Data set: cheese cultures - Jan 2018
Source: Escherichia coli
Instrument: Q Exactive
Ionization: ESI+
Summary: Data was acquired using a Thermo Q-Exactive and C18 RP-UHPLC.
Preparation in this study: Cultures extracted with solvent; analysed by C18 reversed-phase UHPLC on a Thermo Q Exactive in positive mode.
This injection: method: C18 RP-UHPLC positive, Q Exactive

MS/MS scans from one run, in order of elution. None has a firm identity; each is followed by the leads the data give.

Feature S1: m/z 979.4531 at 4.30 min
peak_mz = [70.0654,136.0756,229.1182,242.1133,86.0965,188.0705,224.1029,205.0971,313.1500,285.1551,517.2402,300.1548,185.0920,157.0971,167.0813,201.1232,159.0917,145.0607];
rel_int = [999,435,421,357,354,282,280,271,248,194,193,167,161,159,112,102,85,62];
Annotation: By mass alone: 167.0813 C8H11N2O2+, 159.0917 C10H11N2+, 157.0971 C7H13N2O2+, 145.0607 C5H9N2O3+, 136.0756 C8H10NO+, 86.0965 C5H12N+, 70.0654 C4H8N+.

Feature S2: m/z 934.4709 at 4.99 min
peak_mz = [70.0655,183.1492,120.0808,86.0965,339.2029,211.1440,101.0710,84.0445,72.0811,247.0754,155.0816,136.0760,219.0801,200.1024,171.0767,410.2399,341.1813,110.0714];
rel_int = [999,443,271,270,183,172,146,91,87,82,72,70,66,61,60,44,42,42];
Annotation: [M+H]+ of C43H67N9O12S; a weak lead is CCC(C)C(NC(=O)C1CCCN1C(=O)C(CCSC)NC(=O)C(N)CC(=O)O)C(=O)NC(CCC(N)=O)C(=O)NC(C)C(=O)NC(Cc1ccccc1)C(=O)NC(CC(C)C)C(=O)O or something close to it.
Peak assignments: 200.1024 = C8H14N3O3+; 183.1492 = C10H19N2O+; 171.0767 = C7H11N2O3+; 155.0816 = C7H11N2O2+; 136.0760 = C8H10NO+; 120.0808 = C8H10N+; 110.0714 = C5H8N3+; 101.0710 = C4H9N2O+; 86.0965 = C5H12N+; 84.0445 = C4H6NO+; 72.0811 = C4H10N+; 70.0655 = C4H8N+

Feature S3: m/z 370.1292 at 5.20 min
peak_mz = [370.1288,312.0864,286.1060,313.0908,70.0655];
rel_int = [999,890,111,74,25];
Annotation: Formula candidates: C20H20NO6+ 0.52. The first would be C20H19NO6 as [M+H]+.

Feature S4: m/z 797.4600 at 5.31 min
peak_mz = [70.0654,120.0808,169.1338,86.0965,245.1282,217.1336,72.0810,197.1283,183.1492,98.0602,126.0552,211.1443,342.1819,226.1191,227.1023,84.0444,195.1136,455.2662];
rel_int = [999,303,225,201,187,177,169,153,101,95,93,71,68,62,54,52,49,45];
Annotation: [M+H]+ of C40H60N8O9; a weak lead is CC(C)CC(NC(=O)C(Cc1ccccc1)NC(=O)C1CCCN1C(=O)C1CCCN1C(=O)C(N)C(C)C)C(=O)NC(CCC(N)=O)C(=O)N1CCCC1C(=O)O or something close to it.
Chance of each structure for C40H60N8O9 [M+H]+: CC(C)CC(NC(=O)C(Cc1ccccc1)NC(=O)C1CCCN1C(=O)C1CCCN1C(=O)C(N)C(C)C)C(=O)NC(CCC(N)=O)C(=O)N1CCCC1C(=O)O, p=30%; something else, p=70%
Peak assignments: 342.1819 = C19H24N3O3+; 245.1282 = C14H17N2O2+; 227.1023 = C10H15N2O4+; 226.1191 = C10H16N3O3+; 217.1336 = C13H17N2O+; 211.1443 = C11H19N2O2+; 197.1283 = C10H17N2O2+; 195.1136 = C10H15N2O2+; 183.1492 = C10H19N2O+; 169.1338 = C9H17N2O+; 126.0552 = C6H8NO2+; 120.0808 = C8H10N+; 98.0602 = C5H8NO+; 86.0965 = C5H12N+; 84.0444 = C4H6NO+; 72.0810 = C4H10N+; 70.0654 = C4H8N+

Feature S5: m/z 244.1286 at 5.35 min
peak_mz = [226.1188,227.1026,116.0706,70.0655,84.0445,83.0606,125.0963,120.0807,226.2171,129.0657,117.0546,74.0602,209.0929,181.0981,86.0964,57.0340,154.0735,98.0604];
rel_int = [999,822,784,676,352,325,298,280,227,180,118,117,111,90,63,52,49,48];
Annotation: [M+H]+ of C10H17N3O4; a weak lead is glutaminylproline, NC(=O)CCC(N)C(=O)N1CCCC1C(=O)O or something close to it. Class: Carboxylic acids and derivatives.
Chance of each structure for C10H17N3O4 [M+H]+: glutaminylproline, NC(=O)CCC(N)C(=O)N1CCCC1C(=O)O, p=35%; something else, p=65%
Peak assignments: 227.1026 = C10H15N2O4+ (NH3 lost); 226.1188 = C10H16N3O3+ (H2O lost); 209.0929 = C10H13N2O3+ (H2O + NH3 lost); 181.0981 = C9H13N2O2+ (CH5NO2 lost); 129.0657 = C5H9N2O2+; 125.0963 = C8H13O+; 120.0807 = C8H10N+; 117.0546 = C5H9O3+; 116.0706 = C5H10NO2+; 98.0604 = C5H8NO+; 86.0964 = C5H12N+; 84.0445 = C4H6NO+; 83.0606 = C4H7N2+; 74.0602 = C3H8NO+; 70.0655 = C4H8N+; 57.0340 = C3H5O+

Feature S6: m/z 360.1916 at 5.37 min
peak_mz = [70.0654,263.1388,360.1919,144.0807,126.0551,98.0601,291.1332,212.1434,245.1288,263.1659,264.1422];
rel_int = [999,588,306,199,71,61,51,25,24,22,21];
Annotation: [M+H]+ of C19H25N3O4; a weak lead is Pro-Pro-Phe, O=C(O)C(Cc1ccccc1)NC(=O)C1CCCN1C(=O)C1CCCN1 or something close to it. Class: Polypeptides.
Chance of each structure for C19H25N3O4 [M+H]+: Pro-Pro-Phe, O=C(O)C(Cc1ccccc1)NC(=O)C1CCCN1C(=O)C1CCCN1, p=55%; Pro-Phe-Pro, O=C(NC(Cc1ccccc1)C(=O)N1CCCC1C(=O)O)C1CCCN1, p=4%; something else, p=41%
Peak assignments: 360.1919 = precursor; 291.1332 = C15H19N2O4+ (C4H7N lost); 263.1388 = C14H19N2O3+ (C5H7NO lost); 144.0807 = C10H10N+; 126.0551 = C6H8NO2+; 98.0601 = C5H8NO+; 70.0654 = C4H8N+

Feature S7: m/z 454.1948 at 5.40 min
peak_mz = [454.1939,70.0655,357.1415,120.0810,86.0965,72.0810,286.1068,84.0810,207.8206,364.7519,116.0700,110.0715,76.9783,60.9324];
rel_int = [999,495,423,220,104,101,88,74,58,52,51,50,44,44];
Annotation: By mass alone: 120.0810 C8H10N+, 116.0700 C5H10NO2+, 110.0715 C5H8N3+, 86.0965 C5H12N+, 84.0810 C5H10N+, 72.0810 C4H10N+, 70.0655 C4H8N+.

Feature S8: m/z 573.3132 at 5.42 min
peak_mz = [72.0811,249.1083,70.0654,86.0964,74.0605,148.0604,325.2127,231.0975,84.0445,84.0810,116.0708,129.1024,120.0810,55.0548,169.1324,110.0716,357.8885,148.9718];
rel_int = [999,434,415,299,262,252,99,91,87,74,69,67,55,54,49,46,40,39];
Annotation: By mass alone: 129.1024 C6H13N2O+, 120.0810 C8H10N+, 116.0708 C5H10NO2+, 86.0964 C5H12N+, 84.0810 C5H10N+, 84.0445 C4H6NO+, 74.0605 C3H8NO+, 72.0811 C4H10N+, 70.0654 C4H8N+, 55.0548 C4H7+. Formula candidates: C26H45N4O10+ 0.32.

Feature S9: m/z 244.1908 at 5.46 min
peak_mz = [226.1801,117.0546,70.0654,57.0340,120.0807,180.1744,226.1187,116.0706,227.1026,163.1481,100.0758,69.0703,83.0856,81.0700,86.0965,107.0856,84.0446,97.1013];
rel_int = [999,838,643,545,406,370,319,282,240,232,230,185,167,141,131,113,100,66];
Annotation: C13H26NO3+; most likely C13H25NO3 as [M+H]+. No structure assigned.
Peak assignments: 226.1801 = C13H24NO2+ (H2O lost); 180.1744 = C12H22N+ (CH2O2 + H2O lost); 163.1481 = C12H19+ (CH7NO3 lost); 120.0807 = C8H10N+; 117.0546 = C5H9O3+; 116.0706 = C5H10NO2+; 107.0856 = C8H11+; 100.0758 = C5H10NO+; 97.1013 = C7H13+; 86.0965 = C5H12N+; 84.0446 = C4H6NO+; 83.0856 = C6H11+; 81.0700 = C6H9+; 70.0654 = C4H8N+; 69.0703 = C5H9+; 57.0340 = C3H5O+

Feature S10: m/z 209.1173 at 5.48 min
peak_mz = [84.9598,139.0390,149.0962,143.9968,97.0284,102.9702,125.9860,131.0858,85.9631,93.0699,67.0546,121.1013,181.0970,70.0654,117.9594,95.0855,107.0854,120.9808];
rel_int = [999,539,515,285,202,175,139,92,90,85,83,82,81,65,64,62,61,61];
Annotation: Ion formula probably C12H17O3+. Much of the strong signal is not assigned to this ion.

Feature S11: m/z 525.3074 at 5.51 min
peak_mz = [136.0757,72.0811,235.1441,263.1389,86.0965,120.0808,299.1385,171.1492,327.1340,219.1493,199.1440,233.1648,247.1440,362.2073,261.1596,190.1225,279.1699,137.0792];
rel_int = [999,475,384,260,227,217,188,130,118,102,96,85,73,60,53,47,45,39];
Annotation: Ion formula probably C29H41N4O5+.
Peak assignments: 362.2073 = C19H28N3O4+; 327.1340 = C18H19N2O4+; 299.1385 = C17H19N2O3+; 279.1699 = C15H23N2O3+; 263.1389 = C14H19N2O3+; 261.1596 = C15H21N2O2+; 247.1440 = C14H19N2O2+; 235.1441 = C13H19N2O2+; 233.1648 = C14H21N2O+; 219.1493 = C13H19N2O+; 199.1440 = C10H19N2O2+; 190.1225 = C12H16NO+; 171.1492 = C9H19N2O+; 136.0757 = C8H10NO+; 120.0808 = C8H10N+; 86.0965 = C5H12N+; 72.0811 = C4H10N+

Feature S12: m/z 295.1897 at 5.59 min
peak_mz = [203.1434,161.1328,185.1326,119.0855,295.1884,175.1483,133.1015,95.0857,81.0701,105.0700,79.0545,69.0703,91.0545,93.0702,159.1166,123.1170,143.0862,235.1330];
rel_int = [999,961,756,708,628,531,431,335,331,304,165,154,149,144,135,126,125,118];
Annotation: Formula candidates: C17H27O4+ 0.83. The first would be C17H26O4 as [M+H]+. Under C17H27O4+: main product ions: 235.1330 C14H19O3+, 203.1434 C14H19O+, 185.1326 C14H17+, 175.1483 C13H19+, 161.1328 C12H17+, 159.1166 C12H15+, 143.0862 C11H11+, 133.1015 C10H13+, 123.1170 C9H15+, 119.0855 C9H11+, 105.0700 C8H9+, 95.0857 C7H11+, 93.0702 C7H9+, 91.0545 C7H7+, 81.0701 C6H9+, 79.0545 C6H7+, 69.0703 C5H9+. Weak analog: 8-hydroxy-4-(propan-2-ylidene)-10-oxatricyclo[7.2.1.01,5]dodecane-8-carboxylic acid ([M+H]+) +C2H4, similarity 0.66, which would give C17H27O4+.

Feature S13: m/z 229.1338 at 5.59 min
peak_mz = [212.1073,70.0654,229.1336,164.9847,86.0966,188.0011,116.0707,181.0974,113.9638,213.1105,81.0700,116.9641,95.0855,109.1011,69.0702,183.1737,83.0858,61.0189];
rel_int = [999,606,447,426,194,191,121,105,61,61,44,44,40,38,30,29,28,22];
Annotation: Ion formula probably C14H17N2O+.
Chance of each structure for C14H16N2O [M+H]+: N-(2-aminoethyl)-2-naphthalen-1-ylacetamide, NCCNC(=O)Cc1cccc2ccccc12, p=10%; something else, p=90%
Peak assignments: 229.1336 = precursor; 212.1073 = C14H14NO+ (NH3 lost); 95.0855 = C7H11+; 86.0966 = C5H12N+; 81.0700 = C6H9+; 70.0654 = C4H8N+

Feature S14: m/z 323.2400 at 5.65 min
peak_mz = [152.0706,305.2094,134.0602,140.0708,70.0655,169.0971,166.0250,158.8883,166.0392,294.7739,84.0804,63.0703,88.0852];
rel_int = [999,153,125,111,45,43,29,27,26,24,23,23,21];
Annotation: Not annotated.

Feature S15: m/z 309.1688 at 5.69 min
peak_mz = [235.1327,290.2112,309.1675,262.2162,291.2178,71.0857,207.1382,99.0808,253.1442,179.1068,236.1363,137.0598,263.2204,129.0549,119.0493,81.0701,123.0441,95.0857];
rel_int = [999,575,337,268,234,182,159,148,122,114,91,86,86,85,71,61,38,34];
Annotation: Ion formula probably C17H25O5+. The call may need more than this one scan.
Chance of each structure for C17H24O5 [M+H]+: 15-decalonectrin, CC(=O)OC1CC2(C)C3(CO)CCC(C)=CC3OC1C21CO1, p=12%; something else, p=88%
Peak assignments: 309.1675 = precursor; 253.1442 = C14H21O4+ (C3H4O lost); 235.1327 = C14H19O3+ (C3H6O2 lost); 207.1382 = C13H19O2+; 179.1068 = C11H15O2+; 137.0598 = C8H9O2+; 129.0549 = C6H9O3+; 119.0493 = C8H7O+; 99.0808 = C6H11O+; 81.0701 = C6H9+; 71.0857 = C5H11+

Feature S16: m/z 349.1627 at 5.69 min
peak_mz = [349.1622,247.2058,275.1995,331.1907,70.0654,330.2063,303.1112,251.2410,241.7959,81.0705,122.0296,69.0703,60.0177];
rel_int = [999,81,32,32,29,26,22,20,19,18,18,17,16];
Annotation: By mass alone: 81.0705 C6H9+, 70.0654 C4H8N+, 69.0703 C5H9+.

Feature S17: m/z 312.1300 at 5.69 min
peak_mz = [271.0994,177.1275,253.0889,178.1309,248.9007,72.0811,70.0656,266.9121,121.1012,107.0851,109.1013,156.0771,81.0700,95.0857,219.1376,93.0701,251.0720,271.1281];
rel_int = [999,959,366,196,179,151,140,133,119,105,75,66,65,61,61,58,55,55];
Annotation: By mass alone: 121.1012 C9H13+, 109.1013 C8H13+, 107.0851 C8H11+, 95.0857 C7H11+, 93.0701 C7H9+, 81.0700 C6H9+, 72.0811 C4H10N+, 70.0656 C4H8N+.

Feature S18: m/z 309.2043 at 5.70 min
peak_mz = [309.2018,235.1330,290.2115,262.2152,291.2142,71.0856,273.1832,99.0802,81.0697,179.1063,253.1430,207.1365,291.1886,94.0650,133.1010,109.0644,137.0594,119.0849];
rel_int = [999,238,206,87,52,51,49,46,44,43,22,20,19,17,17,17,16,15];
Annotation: Mass differences fit 2 H2O to 273.1832. By mass alone: 133.1010 C10H13+, 119.0849 C9H11+, 94.0650 C6H8N+, 81.0697 C6H9+, 71.0856 C5H11+.

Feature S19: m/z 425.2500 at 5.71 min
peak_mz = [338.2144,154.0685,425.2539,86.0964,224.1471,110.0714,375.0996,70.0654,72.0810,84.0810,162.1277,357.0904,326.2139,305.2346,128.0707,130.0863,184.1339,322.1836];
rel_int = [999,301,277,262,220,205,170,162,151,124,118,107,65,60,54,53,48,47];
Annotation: By mass alone: 162.1277 C11H16N+, 130.0863 C6H12NO2+, 128.0707 C6H10NO2+, 110.0714 C5H8N3+, 86.0964 C5H12N+, 84.0810 C5H10N+, 72.0810 C4H10N+, 70.0654 C4H8N+.

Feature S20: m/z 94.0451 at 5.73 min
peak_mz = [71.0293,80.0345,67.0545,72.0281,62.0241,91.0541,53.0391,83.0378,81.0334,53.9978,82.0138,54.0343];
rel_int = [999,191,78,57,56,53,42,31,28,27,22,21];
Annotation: No annotation.

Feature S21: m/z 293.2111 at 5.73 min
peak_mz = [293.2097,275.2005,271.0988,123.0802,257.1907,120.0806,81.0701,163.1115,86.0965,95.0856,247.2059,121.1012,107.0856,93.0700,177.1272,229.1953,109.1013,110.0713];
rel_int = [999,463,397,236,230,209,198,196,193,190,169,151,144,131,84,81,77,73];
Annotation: Mass differences fit H2O to 275.2005, 2 H2O to 257.1907, CH2O2 to 247.2059, CH2O2 + H2O to 229.1953. By mass alone: 123.0802 C8H11O+, 121.1012 C9H13+, 109.1013 C8H13+, 107.0856 C8H11+, 95.0856 C7H11+, 93.0700 C7H9+, 86.0965 C5H12N+, 81.0701 C6H9+.

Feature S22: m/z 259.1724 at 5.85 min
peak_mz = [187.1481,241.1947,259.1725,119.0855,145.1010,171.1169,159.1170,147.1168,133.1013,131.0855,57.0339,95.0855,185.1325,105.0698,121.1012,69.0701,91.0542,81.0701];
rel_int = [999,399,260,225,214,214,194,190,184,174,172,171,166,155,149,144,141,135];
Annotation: By mass alone: 95.0855 C7H11+, 81.0701 C6H9+, 69.0701 C5H9+, 57.0339 C3H5O+.

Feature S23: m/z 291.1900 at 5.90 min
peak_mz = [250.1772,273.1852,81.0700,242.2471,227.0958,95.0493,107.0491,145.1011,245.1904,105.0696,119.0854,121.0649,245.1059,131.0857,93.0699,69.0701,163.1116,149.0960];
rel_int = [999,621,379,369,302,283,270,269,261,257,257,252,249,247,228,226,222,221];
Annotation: By mass alone: 145.1011 C11H13+, 131.0857 C10H11+, 119.0854 C9H11+, 105.0696 C8H9+, 93.0699 C7H9+, 81.0700 C6H9+, 69.0701 C5H9+.

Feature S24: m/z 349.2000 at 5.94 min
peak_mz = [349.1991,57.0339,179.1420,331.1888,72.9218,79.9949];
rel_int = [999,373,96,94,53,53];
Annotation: Ion formula probably C20H29O5+.
Peak assignments: 349.1991 = precursor; 57.0339 = C3H5O+

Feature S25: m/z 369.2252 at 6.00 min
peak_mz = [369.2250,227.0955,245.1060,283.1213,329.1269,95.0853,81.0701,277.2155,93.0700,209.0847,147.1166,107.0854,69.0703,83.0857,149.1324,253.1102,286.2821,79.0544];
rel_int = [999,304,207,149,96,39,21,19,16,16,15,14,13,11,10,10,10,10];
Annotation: By mass alone: 95.0853 C7H11+, 93.0700 C7H9+, 81.0701 C6H9+.
